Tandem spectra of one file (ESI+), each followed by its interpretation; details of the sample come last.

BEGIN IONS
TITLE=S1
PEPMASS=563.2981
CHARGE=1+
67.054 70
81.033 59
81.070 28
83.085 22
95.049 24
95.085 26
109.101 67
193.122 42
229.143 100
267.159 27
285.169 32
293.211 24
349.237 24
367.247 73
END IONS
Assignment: Tentative composition C26H47N2O9S+. The call may need more than this one scan. Elutes at 157 s.
Structure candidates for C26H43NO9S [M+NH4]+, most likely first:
- CC(CCC(=O)NCC(=O)O)C1CCC2C3C(O)CC4CC(OS(=O)(=O)O)CCC4(C)C3CC(O)C12C 0.09
- CC(CCC(=O)NCC(=O)O)C1CCC2C3C(OS(=O)(=O)O)CC4CC(O)CCC4(C)C3CC(O)C12C 0.05
- Cholane glycine derivative, CC(CCC(=O)NCC(=O)O)C1CCC2C3C(O)CC4CC(O)CCC4(C)C3CC(OS(=O)(=O)O)C12C 0.04
- other 0.82
Peaks:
- 367.247 = C21H35O5+
- 349.237 = C21H33O4+
- 293.211 = C18H29O3+
- 285.169 = C15H25O5+
- 267.159 = C15H23O4+
- 229.143 = C12H21O4+
- 193.122 = C12H17O2+
- 109.101 = C8H13+
- 95.085 = C7H11+
- 95.049 = C6H7O+
- 83.085 = C6H11+
- 81.070 = C6H9+
- 81.033 = C5H5O+
- 67.054 = C5H7+

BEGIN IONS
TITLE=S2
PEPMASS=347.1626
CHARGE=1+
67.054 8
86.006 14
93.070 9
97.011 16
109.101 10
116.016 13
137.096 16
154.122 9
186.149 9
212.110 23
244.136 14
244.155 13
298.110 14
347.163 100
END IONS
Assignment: Tentative composition C15H27N2O5S+. The call may need more than this one scan. Elutes at 158 s.
Peaks:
- 347.163 = precursor
- 298.110 = C14H20NO4S+
- 244.155 = C12H22NO4+
- 244.136 = C12H22NO2S+
- 212.110 = C11H18NOS+
- 186.149 = C10H20NO2+
- 154.122 = C9H16NO+
- 137.096 = C9H13O+
- 116.016 = C4H6NOS+
- 109.101 = C8H13+
- 97.011 = C5H5S+
- 93.070 = C7H9+
- 86.006 = C3H4NS+
- 67.054 = C5H7+

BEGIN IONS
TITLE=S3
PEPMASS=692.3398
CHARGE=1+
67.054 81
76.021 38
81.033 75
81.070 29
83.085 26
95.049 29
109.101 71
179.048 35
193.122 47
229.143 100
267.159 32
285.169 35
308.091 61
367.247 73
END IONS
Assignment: Low-mass fragments fit 109.101 C8H13+, 95.049 C6H7O+, 83.085 C6H11+, 81.070 C6H9+, 81.033 C5H5O+, 67.054 C5H7+. Elutes at 158 s.

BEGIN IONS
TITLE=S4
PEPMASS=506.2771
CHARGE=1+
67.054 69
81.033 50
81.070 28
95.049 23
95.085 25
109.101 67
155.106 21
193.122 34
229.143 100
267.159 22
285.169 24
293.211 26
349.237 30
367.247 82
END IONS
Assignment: Candidate ion formulas, none certain: C24H44NO8S+ (100% of fragment height). Assuming C24H44NO8S+: main product ions: 367.247 C21H35O5+, 349.237 C21H33O4+, 293.211 C18H29O3+, 285.169 C15H25O5+, 267.159 C15H23O4+, 229.143 C12H21O4+, 193.122 C12H17O2+, 155.106 C9H15O2+, 109.101 C8H13+, 95.085 C7H11+, 95.049 C6H7O+, 81.070 C6H9+, 81.033 C5H5O+, 67.054 C5H7+. Elutes at 158 s.

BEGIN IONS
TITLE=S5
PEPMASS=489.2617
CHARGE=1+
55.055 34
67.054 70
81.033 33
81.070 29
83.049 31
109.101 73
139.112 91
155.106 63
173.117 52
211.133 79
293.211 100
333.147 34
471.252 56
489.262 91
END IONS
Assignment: Mass differences fit H2O to 471.252. Low-mass fragments fit 173.117 C9H17O3+, 155.106 C9H15O2+, 139.112 C9H15O+, 109.101 C8H13+, 83.049 C5H7O+, 81.070 C6H9+, 81.033 C5H5O+, 67.054 C5H7+, 55.055 C4H7+. Candidate ion formulas, none certain: C23H41N2O7S+ (100% of fragment height). Elutes at 159 s.

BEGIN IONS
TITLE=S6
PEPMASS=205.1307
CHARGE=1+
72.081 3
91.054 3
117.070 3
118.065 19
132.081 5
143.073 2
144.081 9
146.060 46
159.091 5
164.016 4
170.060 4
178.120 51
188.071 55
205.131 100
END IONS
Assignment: Tentative composition C10H18N2NaO+. Elutes at 159 s.

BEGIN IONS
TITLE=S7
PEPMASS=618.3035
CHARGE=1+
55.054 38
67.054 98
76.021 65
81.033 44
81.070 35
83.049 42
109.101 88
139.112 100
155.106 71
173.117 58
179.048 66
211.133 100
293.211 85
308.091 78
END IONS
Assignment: Low-mass fragments fit 173.117 C9H17O3+, 155.106 C9H15O2+, 139.112 C9H15O+, 109.101 C8H13+, 83.049 C5H7O+, 81.070 C6H9+, 81.033 C5H5O+, 67.054 C5H7+, 55.054 C4H7+. Candidate ion formulas, none certain: C28H48N3O10S+ (100% of fragment height). Elutes at 160 s.

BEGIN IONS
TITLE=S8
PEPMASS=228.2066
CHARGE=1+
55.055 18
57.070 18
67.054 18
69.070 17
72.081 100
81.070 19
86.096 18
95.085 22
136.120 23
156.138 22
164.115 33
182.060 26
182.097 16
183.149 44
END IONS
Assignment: Composition C12H26N3O+; not identified further. A better scan would help confirm this. Elutes at 160 s.
Peaks:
- 183.149 = C10H19N2O+
- 156.138 = C9H18NO+
- 95.085 = C7H11+
- 86.096 = C5H12N+
- 81.070 = C6H9+
- 72.081 = C4H10N+
- 69.070 = C5H9+
- 67.054 = C5H7+
- 57.070 = C4H9+
- 55.055 = C4H7+

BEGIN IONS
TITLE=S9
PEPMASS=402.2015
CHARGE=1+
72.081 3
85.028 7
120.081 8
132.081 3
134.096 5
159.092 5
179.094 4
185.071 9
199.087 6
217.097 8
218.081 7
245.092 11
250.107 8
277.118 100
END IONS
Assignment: Tentative composition C21H28N3O5+. Elutes at 161 s.
Peaks:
- 277.118 = C14H17N2O4+
- 250.107 = C13H16NO4+
- 245.092 = C13H13N2O3+
- 218.081 = C12H12NO3+
- 217.097 = C12H13N2O2+
- 199.087 = C12H11N2O+
- 185.071 = C11H9N2O+
- 159.092 = C10H11N2+
- 134.096 = C9H12N+
- 120.081 = C8H10N+
- 85.028 = C4H5O2+

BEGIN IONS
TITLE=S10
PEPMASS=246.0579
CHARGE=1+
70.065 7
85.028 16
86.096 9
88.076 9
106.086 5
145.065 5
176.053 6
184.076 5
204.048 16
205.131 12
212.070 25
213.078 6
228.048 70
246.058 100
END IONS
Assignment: Ion C13H12NO2S+, likely [M+H]+ of C13H11NO2S; structure open. Elutes at 161 s.
Peaks:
- 246.058 = precursor
- 228.048 = C13H10NOS+
- 212.070 = C13H10NO2+
- 204.048 = C11H10NOS+
- 184.076 = C12H10NO+
- 176.053 = C10H10NS+
- 145.065 = C10H9O+
- 85.028 = C4H5O2+

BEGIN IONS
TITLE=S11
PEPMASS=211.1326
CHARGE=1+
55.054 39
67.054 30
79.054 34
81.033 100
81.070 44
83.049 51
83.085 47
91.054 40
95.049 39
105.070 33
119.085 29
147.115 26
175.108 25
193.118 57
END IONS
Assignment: Low-mass fragments fit 119.085 C9H11+, 105.070 C8H9+, 95.049 C6H7O+, 91.054 C7H7+, 83.085 C6H11+, 83.049 C5H7O+, 81.070 C6H9+, 81.033 C5H5O+, 79.054 C6H7+, 67.054 C5H7+, 55.054 C4H7+. Elutes at 162 s.

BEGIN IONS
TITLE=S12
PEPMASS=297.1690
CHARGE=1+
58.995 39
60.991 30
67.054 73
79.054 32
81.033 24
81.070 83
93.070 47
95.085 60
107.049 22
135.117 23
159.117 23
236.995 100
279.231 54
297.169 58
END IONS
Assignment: Tentative composition C16H25O5+. Elutes at 162 s.
Peaks:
- 297.169 = precursor
- 159.117 = C12H15+
- 135.117 = C10H15+
- 107.049 = C7H7O+
- 95.085 = C7H11+
- 93.070 = C7H9+
- 81.070 = C6H9+
- 81.033 = C5H5O+
- 79.054 = C6H7+
- 67.054 = C5H7+

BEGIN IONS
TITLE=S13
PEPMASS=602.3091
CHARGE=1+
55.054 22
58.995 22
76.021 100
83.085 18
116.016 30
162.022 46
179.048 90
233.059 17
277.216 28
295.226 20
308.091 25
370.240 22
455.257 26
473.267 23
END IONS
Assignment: Ion C28H48N3O9S+, likely [M+H]+ of C28H47N3O9S; structure open. Likely class: Carboxylic acids and derivatives. Elutes at 163 s.
Peaks:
- 473.267 = C23H41N2O6S+
- 455.257 = C23H39N2O5S+
- 370.240 = C20H36NO3S+
- 295.226 = C18H31O3+
- 277.216 = C18H29O2+
- 162.022 = C5H8NO3S+
- 116.016 = C4H6NOS+
- 83.085 = C6H11+
- 76.021 = C2H6NS+
- 58.995 = C2H3S+
- 55.054 = C4H7+

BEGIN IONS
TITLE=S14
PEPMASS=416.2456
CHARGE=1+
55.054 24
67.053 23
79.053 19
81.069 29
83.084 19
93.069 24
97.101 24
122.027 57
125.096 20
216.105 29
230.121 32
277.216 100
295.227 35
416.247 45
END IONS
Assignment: Tentative composition C21H38NO5S+. Elutes at 165 s.
Structure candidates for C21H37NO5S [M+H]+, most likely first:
- CCCCCC=CC(CC(=O)CCCCCCCC(=O)O)SCC(N)C(=O)O (in silico) 0.11
- other 0.89
Peaks:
- 416.247 = precursor
- 295.227 = C18H31O3+
- 277.216 = C18H29O2+
- 230.121 = C11H20NO2S+
- 216.105 = C10H18NO2S+
- 125.096 = C8H13O+
- 122.027 = C3H8NO2S+
- 97.101 = C7H13+
- 81.069 = C6H9+
- 79.053 = C6H7+
- 67.053 = C5H7+
- 55.054 = C4H7+

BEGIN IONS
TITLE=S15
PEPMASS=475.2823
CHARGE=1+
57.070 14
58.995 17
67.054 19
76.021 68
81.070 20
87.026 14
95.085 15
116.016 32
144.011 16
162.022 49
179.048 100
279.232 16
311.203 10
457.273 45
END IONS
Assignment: Tentative composition C23H43N2O6S+. Elutes at 165 s.
Peaks:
- 457.273 = C23H41N2O5S+
- 311.203 = C18H31O2S+
- 279.232 = C18H31O2+
- 162.022 = C5H8NO3S+
- 144.011 = C5H6NO2S+
- 116.016 = C4H6NOS+
- 95.085 = C7H11+
- 87.026 = C4H7S+
- 81.070 = C6H9+
- 76.021 = C2H6NS+
- 67.054 = C5H7+
- 58.995 = C2H3S+
- 57.070 = C4H9+

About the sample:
Organism or sample type: Mus musculus
Mass spectrometer: Q Exactive
Health: Chagas disease (infected)
Time: 89 days
Material: stomach tissue
Stomach position: right
Method: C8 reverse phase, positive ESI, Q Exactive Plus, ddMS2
Title: Mice GIMap Stomach Positive
Repository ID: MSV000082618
